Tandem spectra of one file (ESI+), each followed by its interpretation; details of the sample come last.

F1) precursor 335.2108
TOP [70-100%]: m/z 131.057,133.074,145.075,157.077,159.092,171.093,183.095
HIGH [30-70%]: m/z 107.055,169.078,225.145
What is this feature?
No confident formula. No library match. Retention 3.2 min.

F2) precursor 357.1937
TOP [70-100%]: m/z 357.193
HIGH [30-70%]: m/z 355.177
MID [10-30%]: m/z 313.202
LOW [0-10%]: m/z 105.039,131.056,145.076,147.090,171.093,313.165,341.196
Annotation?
By mass alone: 145.076 C9H9N2+. Formula candidates: C19H25N4O3+ 0.46. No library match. Retention 3.2 min.

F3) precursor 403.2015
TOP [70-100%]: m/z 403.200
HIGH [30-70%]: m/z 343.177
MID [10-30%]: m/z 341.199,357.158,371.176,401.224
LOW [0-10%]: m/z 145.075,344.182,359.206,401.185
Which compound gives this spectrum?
Mass differences fit C2H6O to 357.158. No confident formula. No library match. Retention 3.2 min.

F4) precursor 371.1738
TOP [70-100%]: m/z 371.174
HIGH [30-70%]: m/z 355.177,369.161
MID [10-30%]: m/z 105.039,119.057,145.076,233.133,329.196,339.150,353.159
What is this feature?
By mass alone: 145.076 C9H9N2+. No confident formula. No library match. Retention 3.2 min.

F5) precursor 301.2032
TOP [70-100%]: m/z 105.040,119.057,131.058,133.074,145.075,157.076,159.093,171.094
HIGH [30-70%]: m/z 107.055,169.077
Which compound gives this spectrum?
No confident formula. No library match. Retention 3.2 min.

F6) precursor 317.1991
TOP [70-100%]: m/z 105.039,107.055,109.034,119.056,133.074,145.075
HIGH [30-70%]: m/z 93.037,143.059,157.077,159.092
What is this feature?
No confident formula. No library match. Retention 3.3 min.

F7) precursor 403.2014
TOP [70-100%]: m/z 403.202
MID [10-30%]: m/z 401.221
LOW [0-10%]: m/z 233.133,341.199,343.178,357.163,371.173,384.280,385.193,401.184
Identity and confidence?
Mass differences fit CH4O to 371.173. No confident formula. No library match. Retention 3.3 min.

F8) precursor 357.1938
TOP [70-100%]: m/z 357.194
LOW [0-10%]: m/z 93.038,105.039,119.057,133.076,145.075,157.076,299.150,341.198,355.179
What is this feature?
No confident formula. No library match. Retention 3.3 min.

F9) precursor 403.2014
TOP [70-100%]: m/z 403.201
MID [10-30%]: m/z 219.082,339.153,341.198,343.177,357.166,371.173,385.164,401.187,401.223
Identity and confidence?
No confident formula. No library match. Retention 3.3 min.

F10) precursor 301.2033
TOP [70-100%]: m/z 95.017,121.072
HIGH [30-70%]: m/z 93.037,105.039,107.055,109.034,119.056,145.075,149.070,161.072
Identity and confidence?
By mass alone: 145.075 C9H9N2+. No confident formula. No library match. Retention 3.3 min.

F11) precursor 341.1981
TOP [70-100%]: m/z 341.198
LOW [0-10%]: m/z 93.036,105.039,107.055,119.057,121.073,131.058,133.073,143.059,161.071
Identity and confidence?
No confident formula. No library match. Retention 3.3 min.

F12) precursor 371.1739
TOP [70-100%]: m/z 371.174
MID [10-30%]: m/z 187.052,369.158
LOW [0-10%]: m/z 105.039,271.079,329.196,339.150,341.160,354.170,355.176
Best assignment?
No confident formula. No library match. Retention 3.3 min.

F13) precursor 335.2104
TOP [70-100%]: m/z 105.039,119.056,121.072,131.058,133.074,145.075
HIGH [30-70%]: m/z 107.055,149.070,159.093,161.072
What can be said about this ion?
By mass alone: 149.070 C8H9N2O+. No confident formula. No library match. Retention 3.3 min.

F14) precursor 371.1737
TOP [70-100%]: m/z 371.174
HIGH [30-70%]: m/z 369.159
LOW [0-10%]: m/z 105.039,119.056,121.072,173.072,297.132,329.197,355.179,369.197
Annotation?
No confident formula. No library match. Retention 3.4 min.

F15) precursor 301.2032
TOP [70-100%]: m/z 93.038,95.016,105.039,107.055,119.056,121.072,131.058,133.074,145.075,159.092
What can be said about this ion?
No confident formula. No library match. Retention 3.4 min.

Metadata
Species: Sarcophyton glaucum
Mass spectrometer: maXis
Sample: method: C18 reverse phase, ESI positive, maXis; extract: dichloromethane-methanol (1:1); material: soft coral, dried; setting: marine, 5-30 m depth
Project: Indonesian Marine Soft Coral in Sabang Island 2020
